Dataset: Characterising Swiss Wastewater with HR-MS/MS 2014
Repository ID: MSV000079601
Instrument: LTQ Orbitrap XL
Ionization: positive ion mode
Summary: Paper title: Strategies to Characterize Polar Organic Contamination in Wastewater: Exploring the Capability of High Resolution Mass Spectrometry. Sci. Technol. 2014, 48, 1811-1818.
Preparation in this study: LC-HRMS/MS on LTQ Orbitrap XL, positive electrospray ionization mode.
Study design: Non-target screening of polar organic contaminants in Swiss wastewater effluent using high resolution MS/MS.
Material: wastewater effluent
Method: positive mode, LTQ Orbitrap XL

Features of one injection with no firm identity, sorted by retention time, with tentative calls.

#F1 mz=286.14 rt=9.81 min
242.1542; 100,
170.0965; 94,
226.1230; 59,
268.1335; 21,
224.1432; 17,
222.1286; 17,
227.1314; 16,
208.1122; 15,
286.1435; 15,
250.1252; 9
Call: Formula: undetermined. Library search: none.

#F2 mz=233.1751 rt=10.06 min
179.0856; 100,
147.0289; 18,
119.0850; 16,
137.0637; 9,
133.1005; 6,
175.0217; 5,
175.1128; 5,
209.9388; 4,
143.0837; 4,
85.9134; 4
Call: Formula: undetermined. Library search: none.

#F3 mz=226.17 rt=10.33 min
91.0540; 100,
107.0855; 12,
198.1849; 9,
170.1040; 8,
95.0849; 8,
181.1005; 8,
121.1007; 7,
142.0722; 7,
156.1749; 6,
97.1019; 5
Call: Formula: undetermined. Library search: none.

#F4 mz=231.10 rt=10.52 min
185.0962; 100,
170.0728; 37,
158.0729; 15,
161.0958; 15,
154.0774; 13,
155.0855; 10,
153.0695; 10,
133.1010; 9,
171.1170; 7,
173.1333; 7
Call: Formula: undetermined. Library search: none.

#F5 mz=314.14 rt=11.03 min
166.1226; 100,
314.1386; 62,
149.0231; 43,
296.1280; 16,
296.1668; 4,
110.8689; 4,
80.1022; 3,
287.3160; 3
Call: Formula: undetermined. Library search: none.

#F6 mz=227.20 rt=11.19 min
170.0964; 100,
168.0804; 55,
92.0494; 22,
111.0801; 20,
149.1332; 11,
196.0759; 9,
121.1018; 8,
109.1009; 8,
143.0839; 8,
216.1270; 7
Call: Formula: undetermined. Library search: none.

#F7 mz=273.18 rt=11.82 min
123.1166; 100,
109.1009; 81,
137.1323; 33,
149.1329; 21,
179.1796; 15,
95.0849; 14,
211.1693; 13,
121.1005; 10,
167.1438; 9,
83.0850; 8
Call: Formula: undetermined. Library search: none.

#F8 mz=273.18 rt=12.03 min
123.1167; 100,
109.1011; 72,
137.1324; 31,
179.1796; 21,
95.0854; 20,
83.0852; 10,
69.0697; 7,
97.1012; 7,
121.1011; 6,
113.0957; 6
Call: Formula: undetermined. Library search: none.

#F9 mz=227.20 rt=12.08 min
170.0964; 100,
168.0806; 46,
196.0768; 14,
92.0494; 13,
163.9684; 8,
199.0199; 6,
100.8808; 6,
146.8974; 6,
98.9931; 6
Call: Formula: undetermined. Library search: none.

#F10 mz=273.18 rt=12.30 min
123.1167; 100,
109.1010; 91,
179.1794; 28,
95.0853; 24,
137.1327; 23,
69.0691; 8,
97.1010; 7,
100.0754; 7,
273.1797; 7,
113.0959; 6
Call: Formula: undetermined. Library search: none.

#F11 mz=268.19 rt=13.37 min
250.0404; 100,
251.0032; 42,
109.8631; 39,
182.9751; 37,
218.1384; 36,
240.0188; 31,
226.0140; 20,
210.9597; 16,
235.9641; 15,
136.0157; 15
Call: Formula: undetermined. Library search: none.

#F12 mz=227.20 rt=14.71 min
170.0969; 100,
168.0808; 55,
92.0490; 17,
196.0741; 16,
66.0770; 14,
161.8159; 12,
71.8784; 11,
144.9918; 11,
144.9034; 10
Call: Formula: undetermined. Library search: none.

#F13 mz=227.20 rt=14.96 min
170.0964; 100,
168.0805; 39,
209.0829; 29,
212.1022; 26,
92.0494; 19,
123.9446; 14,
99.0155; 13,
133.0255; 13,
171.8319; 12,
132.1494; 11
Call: Formula: undetermined. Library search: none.

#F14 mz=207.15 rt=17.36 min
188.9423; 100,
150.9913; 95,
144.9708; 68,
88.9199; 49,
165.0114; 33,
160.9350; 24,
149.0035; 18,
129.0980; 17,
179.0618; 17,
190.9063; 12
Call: Formula: undetermined. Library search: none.

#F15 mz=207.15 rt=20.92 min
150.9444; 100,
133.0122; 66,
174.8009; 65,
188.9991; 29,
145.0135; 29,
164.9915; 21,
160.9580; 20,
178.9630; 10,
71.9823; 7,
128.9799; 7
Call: Formula: undetermined. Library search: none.
